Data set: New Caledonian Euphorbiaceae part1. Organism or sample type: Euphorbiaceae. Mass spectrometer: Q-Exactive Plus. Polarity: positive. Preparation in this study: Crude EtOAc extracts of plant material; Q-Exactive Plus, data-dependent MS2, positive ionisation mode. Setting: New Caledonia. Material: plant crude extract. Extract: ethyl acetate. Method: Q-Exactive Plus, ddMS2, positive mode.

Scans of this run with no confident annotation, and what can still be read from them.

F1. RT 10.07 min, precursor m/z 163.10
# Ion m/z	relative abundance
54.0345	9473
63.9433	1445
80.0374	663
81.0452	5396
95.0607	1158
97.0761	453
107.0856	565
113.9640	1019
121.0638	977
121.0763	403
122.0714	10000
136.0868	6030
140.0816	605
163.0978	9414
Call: Fragments with one fitting formula: 107.0856 C8H11+, 95.0607 C5H7N2+, 81.0452 C4H5N2+, 54.0345 C3H4N+. Formula: undetermined. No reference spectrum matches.

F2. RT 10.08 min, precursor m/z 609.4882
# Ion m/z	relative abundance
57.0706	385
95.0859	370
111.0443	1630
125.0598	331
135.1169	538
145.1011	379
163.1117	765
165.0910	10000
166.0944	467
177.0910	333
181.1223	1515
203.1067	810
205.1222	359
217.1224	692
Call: Formula: undetermined. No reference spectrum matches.

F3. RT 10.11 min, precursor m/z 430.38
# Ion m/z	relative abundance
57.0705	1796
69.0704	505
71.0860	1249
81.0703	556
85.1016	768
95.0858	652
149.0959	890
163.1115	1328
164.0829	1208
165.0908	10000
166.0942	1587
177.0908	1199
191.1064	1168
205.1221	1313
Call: Fragments with one fitting formula: 95.0858 C7H11+, 85.1016 C6H13+, 81.0703 C6H9+, 71.0860 C5H11+, 69.0704 C5H9+, 57.0705 C4H9+. Formula: undetermined. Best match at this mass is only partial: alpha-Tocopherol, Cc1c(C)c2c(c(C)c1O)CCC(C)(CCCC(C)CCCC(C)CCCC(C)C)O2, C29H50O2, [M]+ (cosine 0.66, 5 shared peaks).

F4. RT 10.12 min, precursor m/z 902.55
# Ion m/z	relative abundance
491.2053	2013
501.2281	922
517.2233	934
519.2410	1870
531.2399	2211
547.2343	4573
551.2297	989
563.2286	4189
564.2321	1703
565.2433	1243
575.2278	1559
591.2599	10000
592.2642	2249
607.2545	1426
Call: Ion formula probably C55H73N4O7+. The selected precursor is its M+1 isotope peak. Confidence 0.65.

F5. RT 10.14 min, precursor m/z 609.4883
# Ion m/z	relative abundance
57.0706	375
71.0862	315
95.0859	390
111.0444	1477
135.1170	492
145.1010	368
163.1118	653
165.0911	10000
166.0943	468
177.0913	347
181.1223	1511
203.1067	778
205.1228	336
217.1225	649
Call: Formula: undetermined. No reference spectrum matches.

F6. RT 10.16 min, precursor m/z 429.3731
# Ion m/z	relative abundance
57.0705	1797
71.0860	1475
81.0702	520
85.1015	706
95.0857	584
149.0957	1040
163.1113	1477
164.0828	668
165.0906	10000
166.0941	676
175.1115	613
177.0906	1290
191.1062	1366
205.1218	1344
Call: Fragments with one fitting formula: 95.0857 C7H11+, 85.1015 C6H13+, 81.0702 C6H9+, 71.0860 C5H11+, 57.0705 C4H9+. Formula: undetermined. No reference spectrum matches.

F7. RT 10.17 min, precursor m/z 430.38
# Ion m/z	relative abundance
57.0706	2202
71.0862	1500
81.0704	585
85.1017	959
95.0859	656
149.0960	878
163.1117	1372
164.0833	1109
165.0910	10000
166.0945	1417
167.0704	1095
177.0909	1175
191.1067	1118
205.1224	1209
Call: Fragments with one fitting formula: 95.0859 C7H11+, 85.1017 C6H13+, 81.0704 C6H9+, 71.0862 C5H11+, 57.0706 C4H9+. Formula: undetermined. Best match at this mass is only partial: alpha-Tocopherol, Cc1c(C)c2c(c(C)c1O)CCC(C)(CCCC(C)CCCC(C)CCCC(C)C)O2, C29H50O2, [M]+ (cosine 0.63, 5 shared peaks).

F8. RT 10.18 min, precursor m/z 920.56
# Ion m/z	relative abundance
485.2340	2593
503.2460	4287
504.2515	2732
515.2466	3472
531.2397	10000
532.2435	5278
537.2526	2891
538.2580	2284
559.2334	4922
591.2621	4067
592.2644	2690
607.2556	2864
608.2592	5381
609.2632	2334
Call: Ion formula probably C55H75N4O8+. The selected precursor is its M+1 isotope peak. Confidence 0.67.

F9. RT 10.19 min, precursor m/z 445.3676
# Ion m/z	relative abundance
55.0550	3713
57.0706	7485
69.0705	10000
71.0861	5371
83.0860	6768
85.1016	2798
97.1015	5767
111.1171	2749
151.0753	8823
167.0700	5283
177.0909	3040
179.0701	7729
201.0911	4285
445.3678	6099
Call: Fragments with one fitting formula: 111.1171 C8H15+, 97.1015 C7H13+, 85.1016 C6H13+, 83.0860 C6H11+, 71.0861 C5H11+, 69.0705 C5H9+, 57.0706 C4H9+, 55.0550 C4H7+. Formula: undetermined. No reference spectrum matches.

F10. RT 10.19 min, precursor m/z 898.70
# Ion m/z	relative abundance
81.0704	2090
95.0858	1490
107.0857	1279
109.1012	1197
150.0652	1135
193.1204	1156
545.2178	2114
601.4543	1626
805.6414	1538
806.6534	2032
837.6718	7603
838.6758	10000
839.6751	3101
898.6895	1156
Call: Fragments with one fitting formula: 109.1012 C8H13+, 107.0857 C8H11+, 95.0858 C7H11+, 81.0704 C6H9+. Formula: undetermined. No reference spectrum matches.

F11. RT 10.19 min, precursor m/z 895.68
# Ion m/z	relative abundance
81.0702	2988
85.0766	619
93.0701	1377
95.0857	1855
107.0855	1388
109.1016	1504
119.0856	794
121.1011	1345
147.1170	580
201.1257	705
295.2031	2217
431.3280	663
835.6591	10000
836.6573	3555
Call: Fragments with one fitting formula: 119.0856 C9H11+, 109.1016 C8H13+, 107.0855 C8H11+, 95.0857 C7H11+, 93.0701 C7H9+, 85.0766 C4H9N2+, 81.0702 C6H9+. Formula: undetermined. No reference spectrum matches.

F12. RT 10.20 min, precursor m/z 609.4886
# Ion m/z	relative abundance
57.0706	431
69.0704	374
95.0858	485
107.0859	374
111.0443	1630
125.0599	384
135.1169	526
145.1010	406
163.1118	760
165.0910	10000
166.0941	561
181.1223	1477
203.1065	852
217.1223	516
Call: Formula: undetermined. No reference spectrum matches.

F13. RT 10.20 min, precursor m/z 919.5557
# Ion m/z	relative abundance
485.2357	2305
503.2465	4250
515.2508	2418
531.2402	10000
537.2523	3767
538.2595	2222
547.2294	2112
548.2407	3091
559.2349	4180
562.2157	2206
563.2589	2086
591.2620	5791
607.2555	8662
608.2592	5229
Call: Formula: undetermined. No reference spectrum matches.

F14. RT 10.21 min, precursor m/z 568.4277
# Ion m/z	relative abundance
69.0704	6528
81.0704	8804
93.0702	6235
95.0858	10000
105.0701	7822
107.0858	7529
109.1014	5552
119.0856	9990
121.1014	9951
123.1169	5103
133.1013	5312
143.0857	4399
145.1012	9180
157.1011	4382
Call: Fragments with one fitting formula: 157.1011 C12H13+, 143.0857 C11H11+, 119.0856 C9H11+, 109.1014 C8H13+, 107.0858 C8H11+, 105.0701 C8H9+, 95.0858 C7H11+, 93.0702 C7H9+, 81.0704 C6H9+, 69.0704 C5H9+. Formula: undetermined. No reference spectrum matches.

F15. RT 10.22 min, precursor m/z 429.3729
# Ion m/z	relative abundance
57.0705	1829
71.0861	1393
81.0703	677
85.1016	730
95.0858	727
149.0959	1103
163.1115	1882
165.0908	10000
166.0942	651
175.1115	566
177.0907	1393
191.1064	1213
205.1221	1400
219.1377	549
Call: Fragments with one fitting formula: 95.0858 C7H11+, 85.1016 C6H13+, 81.0703 C6H9+, 71.0861 C5H11+, 57.0705 C4H9+. Formula: undetermined. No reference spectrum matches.

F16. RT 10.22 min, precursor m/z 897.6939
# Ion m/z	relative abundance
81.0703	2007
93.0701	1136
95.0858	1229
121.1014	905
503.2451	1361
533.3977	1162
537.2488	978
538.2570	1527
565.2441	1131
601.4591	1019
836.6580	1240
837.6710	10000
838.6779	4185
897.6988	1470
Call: Fragments with one fitting formula: 95.0858 C7H11+, 93.0701 C7H9+, 81.0703 C6H9+. Formula: undetermined. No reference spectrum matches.

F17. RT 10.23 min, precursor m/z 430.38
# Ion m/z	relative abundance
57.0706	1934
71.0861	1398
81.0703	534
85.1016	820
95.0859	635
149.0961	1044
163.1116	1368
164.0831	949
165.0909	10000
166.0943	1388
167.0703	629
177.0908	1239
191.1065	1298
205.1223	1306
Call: Fragments with one fitting formula: 95.0859 C7H11+, 85.1016 C6H13+, 81.0703 C6H9+, 71.0861 C5H11+, 57.0706 C4H9+. Formula: undetermined. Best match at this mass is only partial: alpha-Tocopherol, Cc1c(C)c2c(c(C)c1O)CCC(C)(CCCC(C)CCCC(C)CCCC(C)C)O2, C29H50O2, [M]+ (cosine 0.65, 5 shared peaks).

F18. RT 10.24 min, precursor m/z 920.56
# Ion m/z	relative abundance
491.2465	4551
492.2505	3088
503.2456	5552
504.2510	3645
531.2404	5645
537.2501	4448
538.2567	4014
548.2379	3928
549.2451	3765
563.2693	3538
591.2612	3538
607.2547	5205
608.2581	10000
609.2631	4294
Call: Ion formula probably C55H75N4O8+. The selected precursor is its M+1 isotope peak. Confidence 0.54.

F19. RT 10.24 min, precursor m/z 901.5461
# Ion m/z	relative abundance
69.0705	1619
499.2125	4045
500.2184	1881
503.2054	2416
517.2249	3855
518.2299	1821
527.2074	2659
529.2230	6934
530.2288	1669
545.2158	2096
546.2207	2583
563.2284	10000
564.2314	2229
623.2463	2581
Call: Fragments with one fitting formula: 69.0705 C5H9+. Formula: undetermined. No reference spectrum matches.

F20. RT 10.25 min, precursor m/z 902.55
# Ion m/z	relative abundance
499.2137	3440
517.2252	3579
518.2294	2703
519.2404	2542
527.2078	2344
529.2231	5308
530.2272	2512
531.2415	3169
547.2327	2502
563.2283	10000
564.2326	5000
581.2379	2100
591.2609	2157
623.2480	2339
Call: [M+H]+ of C55H72N4O7; a weak lead is C=Cc1c(C)c2cc3nc(c4c5[nH]c(cc6nc(cc1[nH]2)C(C=O)=C6CC)c(C)c5C(=O)C4(O)C(=O)OC)C(CCC(=O)OCC=C(C)CCCC(C)CCCC(C)CCCC(C)C)C3C or something close to it. The selected precursor is its M+1 isotope peak. Confidence 0.56.

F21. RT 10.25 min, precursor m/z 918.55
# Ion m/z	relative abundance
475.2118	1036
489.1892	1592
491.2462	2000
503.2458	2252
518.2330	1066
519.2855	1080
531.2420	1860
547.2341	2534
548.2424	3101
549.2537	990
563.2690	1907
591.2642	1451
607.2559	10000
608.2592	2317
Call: Formula: undetermined. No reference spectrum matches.

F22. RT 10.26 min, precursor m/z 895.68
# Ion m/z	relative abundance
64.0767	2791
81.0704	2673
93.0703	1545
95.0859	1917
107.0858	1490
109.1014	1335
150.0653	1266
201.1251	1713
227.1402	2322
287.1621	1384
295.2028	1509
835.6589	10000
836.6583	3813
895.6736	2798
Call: Fragments with one fitting formula: 109.1014 C8H13+, 107.0858 C8H11+, 95.0859 C7H11+, 93.0703 C7H9+, 81.0704 C6H9+. Formula: undetermined. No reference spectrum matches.

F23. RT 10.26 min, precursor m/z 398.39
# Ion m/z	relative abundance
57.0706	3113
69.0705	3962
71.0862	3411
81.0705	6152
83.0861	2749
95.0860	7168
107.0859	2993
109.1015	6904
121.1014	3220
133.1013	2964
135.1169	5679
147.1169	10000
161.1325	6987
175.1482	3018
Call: Fragments with one fitting formula: 161.1325 C12H17+, 109.1015 C8H13+, 107.0859 C8H11+, 95.0860 C7H11+, 83.0861 C6H11+, 81.0705 C6H9+, 71.0862 C5H11+, 69.0705 C5H9+, 57.0706 C4H9+. Formula: undetermined. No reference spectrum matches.

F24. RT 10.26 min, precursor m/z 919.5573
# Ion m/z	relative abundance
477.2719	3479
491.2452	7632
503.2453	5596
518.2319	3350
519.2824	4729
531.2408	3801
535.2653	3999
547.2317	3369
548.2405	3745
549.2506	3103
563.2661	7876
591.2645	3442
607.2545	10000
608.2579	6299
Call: Formula: undetermined. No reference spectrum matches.

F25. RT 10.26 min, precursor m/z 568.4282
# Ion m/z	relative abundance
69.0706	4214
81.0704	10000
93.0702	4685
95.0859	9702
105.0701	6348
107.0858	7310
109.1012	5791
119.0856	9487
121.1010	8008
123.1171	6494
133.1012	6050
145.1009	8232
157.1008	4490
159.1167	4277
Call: Fragments with one fitting formula: 157.1008 C12H13+, 119.0856 C9H11+, 109.1012 C8H13+, 107.0858 C8H11+, 105.0701 C8H9+, 95.0859 C7H11+, 93.0702 C7H9+, 81.0704 C6H9+, 69.0706 C5H9+. Formula: undetermined. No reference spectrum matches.

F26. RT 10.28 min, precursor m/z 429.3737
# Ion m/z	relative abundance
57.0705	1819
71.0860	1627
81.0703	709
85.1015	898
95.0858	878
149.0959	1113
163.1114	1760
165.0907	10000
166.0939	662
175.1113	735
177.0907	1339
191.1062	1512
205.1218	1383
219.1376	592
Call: Fragments with one fitting formula: 95.0858 C7H11+, 85.1015 C6H13+, 81.0703 C6H9+, 71.0860 C5H11+, 57.0705 C4H9+. Formula: undetermined. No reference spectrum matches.

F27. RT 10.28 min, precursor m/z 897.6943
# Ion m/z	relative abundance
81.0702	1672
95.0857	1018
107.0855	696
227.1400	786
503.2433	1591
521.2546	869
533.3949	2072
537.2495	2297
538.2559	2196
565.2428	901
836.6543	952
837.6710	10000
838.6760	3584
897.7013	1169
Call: Fragments with one fitting formula: 107.0855 C8H11+, 95.0857 C7H11+, 81.0702 C6H9+. Formula: undetermined. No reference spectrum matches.

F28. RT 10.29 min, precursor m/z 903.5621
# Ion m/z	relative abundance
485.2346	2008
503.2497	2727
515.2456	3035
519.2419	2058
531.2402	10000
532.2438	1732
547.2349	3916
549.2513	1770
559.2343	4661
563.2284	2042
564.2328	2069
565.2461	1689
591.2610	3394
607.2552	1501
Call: Formula: undetermined. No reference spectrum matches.

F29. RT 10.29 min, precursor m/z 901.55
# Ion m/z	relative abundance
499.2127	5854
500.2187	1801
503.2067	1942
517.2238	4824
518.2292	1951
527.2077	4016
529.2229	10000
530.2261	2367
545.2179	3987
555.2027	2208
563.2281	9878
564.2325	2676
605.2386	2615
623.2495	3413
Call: Formula: undetermined. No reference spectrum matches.
